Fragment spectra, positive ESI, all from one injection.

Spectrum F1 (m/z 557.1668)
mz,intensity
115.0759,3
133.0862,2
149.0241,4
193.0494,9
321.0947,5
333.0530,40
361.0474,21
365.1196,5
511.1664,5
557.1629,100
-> By mass alone: 133.0862 C6H13O3+, 115.0759 C6H11O2+. Retention time: 170 s.

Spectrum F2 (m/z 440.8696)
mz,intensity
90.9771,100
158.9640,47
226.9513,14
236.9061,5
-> Reads as inorganic or metal-containing ion. Confidence 0.80. Retention time: 45 s.

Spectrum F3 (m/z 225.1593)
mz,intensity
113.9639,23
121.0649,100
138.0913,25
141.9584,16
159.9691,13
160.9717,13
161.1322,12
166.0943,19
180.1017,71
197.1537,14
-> Ion formula C12H21N2O2+; adduct and structure open. This scan alone may not settle the call. Confidence 0.97. Retention time: 40 s.
Fragment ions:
  180.1017 C10H14NO2+ loss of C2H7N
  138.0913 C8H12NO+ loss of C4H9NO
  121.0649 C8H9O+
Candidates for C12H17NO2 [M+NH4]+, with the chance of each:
  C4 0 N-Acyl Tyramine, CCCC(=O)NCCc1ccc(O)cc1 0.24
  other 0.76

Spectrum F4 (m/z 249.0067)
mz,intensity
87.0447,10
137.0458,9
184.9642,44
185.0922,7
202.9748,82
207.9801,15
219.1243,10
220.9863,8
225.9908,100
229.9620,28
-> By mass alone: 87.0447 C4H7O2+. Retention time: 59 s.

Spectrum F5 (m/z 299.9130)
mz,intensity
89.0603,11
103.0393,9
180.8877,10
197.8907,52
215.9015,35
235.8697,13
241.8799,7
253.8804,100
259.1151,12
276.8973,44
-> Reads as inorganic or metal-containing ion. Confidence 0.80. Retention time: 151 s.

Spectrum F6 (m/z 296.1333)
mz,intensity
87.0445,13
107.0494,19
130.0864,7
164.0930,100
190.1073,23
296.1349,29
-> By mass alone: 130.0864 C6H12NO2+, 107.0494 C7H7O+, 87.0445 C4H7O2+. Retention time: 109 s.

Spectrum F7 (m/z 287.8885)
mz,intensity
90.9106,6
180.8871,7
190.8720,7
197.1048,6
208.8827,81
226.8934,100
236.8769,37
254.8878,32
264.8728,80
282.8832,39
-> Reads as inorganic or metal-containing ion. Confidence 0.80. Retention time: 149 s.

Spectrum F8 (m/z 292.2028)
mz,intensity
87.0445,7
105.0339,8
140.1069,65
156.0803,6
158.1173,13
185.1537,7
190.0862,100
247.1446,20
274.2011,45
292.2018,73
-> Mass differences fit C2H7N to 247.1446. By mass alone: 156.0803 C11H10N+, 87.0445 C4H7O2+. Retention time: 95 s.

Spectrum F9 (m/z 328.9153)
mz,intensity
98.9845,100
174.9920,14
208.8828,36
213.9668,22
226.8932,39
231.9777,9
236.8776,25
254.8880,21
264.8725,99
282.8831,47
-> Reads as inorganic or metal-containing ion. Confidence 0.80. Retention time: 138 s.

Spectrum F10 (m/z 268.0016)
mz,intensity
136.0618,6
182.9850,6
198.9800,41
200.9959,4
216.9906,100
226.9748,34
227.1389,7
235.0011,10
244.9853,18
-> Ion formula probably C11H7ClNO5+. Retention time: 26 s.

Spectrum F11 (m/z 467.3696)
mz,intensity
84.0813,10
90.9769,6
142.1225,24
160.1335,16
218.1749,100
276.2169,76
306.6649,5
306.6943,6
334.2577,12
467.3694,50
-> Ion formula probably C23H51N2O7+. Confidence 0.66. Retention time: 28 s.
Fragment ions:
  467.3694 C23H51N2O7+ precursor
  334.2577 C17H36NO5+
  276.2169 C14H30NO4+
  218.1749 C11H24NO3+
  160.1335 C8H18NO2+
  142.1225 C8H16NO+
  84.0813 C5H10N+

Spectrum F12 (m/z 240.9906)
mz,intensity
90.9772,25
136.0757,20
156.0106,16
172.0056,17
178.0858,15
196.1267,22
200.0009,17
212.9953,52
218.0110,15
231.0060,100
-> Mass differences fit CO to 212.9953. Retention time: 82 s.

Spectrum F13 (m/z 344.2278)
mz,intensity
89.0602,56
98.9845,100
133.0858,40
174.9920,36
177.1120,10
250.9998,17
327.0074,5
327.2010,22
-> Ion formula C14H34NO8+; adduct and structure open. This scan alone may not settle the call. Much of the strong signal is not assigned to this ion. Retention time: 175 s.

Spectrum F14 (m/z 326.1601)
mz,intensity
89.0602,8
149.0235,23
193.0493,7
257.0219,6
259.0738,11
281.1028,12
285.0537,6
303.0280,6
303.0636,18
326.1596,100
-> Mass differences fit C2H7N to 281.1028. By mass alone: 89.0602 C4H9O2+. Retention time: 25 s.

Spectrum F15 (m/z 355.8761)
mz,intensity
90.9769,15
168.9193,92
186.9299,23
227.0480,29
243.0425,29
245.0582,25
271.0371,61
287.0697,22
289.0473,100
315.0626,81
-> Reads as inorganic or metal-containing ion. This scan alone may not settle the call. Confidence 0.78. Retention time: 102 s.

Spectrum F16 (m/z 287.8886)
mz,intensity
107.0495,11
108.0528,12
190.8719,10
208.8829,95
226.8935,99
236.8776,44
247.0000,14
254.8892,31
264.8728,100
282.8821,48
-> Reads as inorganic or metal-containing ion. Confidence 0.80. Retention time: 81 s.

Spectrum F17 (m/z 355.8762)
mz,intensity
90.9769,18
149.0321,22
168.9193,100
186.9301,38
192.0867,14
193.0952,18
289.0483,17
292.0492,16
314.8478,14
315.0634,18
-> Reads as inorganic or metal-containing ion. This scan alone may not settle the call. Confidence 0.78. Retention time: 139 s.

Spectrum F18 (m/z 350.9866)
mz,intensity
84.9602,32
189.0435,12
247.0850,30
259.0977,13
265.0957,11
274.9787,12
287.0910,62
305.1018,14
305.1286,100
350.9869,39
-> Ion formula probably C9H18Cl3NaO4P+. What was isolated is the M+2 isotope of that ion. Retention time: 181 s.

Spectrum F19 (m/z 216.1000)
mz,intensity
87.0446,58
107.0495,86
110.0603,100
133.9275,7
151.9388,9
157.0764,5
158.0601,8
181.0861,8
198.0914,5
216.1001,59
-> Ion formula probably C11H15NNaO2+. This scan alone may not settle the call. Confidence 0.66. Retention time: 26 s.
Fragment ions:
  216.1001 C11H15NNaO2+ precursor
  110.0603 C6H8NO+
  107.0495 C7H7O+
  87.0446 C4H7O2+

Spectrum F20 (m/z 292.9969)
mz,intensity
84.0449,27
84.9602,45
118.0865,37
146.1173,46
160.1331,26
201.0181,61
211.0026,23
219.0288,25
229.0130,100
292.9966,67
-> By mass alone: 84.0449 C4H6NO+. Retention time: 63 s.

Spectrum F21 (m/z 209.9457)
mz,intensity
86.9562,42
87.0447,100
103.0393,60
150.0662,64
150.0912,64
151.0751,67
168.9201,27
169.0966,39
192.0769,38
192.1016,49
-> No annotation. Retention time: 152 s.

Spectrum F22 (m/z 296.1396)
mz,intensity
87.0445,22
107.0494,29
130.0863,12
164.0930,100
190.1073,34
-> By mass alone: 130.0863 C6H12NO2+, 107.0494 C7H7O+, 87.0445 C4H7O2+. Retention time: 109 s.

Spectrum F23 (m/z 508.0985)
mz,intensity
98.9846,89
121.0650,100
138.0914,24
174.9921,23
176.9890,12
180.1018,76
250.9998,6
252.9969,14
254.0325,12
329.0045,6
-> By mass alone: 138.0914 C8H12NO+, 121.0650 C8H9O+. Retention time: 181 s.

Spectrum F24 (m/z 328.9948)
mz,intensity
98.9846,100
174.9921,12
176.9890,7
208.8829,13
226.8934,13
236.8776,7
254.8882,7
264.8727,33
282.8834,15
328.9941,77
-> Reads as inorganic or metal-containing ion. Confidence 0.65. Retention time: 70 s.

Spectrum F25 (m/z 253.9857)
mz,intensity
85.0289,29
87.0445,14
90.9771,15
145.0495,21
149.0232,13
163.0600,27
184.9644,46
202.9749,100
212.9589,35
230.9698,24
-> Reads as inorganic or metal-containing ion. Confidence 0.80. Retention time: 28 s.

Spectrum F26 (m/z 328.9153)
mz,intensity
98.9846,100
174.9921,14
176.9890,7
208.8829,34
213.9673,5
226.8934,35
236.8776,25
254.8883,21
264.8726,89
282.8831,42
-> Reads as inorganic or metal-containing ion. Confidence 0.80. Retention time: 117 s.

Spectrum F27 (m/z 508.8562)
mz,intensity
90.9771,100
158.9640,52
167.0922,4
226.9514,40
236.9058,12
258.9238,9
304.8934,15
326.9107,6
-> Reads as inorganic or metal-containing ion. Confidence 0.80. Retention time: 46 s.

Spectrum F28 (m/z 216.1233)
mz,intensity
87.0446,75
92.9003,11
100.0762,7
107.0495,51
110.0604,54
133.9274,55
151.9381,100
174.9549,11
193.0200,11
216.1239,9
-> Ion formula C10H18NO4+; adduct and structure open. Much of the strong signal is not assigned to this ion. Retention time: 54 s.

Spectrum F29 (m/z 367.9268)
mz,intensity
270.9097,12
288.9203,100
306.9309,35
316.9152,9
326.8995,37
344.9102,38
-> Reads as inorganic or metal-containing ion. Confidence 0.80. Retention time: 64 s.

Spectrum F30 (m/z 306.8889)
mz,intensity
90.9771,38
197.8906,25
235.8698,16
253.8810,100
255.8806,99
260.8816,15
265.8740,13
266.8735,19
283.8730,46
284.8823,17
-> Reads as inorganic or metal-containing ion. Confidence 0.80. Retention time: 127 s.

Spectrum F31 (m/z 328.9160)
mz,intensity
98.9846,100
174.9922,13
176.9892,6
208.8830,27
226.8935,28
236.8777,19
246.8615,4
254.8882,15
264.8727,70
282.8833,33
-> Reads as inorganic or metal-containing ion. Confidence 0.80. Retention time: 81 s.

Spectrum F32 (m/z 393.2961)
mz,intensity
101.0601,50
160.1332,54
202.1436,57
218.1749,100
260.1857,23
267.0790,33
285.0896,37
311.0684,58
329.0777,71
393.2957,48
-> By mass alone: 160.1332 C8H18NO2+, 101.0601 C5H9O2+. Retention time: 30 s.

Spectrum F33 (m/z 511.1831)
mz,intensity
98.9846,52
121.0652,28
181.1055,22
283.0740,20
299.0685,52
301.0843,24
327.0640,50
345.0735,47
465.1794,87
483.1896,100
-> Mass differences fit CO to 483.1896, CH2O2 to 465.1794. By mass alone: 121.0652 C8H9O+. Retention time: 177 s.

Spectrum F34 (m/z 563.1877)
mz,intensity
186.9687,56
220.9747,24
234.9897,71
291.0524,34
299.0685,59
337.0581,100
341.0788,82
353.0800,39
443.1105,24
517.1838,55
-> Mass differences fit CH2O2 to 517.1838. Retention time: 177 s.

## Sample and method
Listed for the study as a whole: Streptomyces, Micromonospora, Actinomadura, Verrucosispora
Mass spectrometer: Q Exactive
Study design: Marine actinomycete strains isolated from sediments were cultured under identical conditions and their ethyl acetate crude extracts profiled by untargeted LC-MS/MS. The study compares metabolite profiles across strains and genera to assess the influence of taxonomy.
Time: 7 days
Extract: ethyl acetate
Medium: medium A1
Material: bacterial culture crude extract
Method: Q Exactive, C18, positive mode
Strain: PTE-002
Data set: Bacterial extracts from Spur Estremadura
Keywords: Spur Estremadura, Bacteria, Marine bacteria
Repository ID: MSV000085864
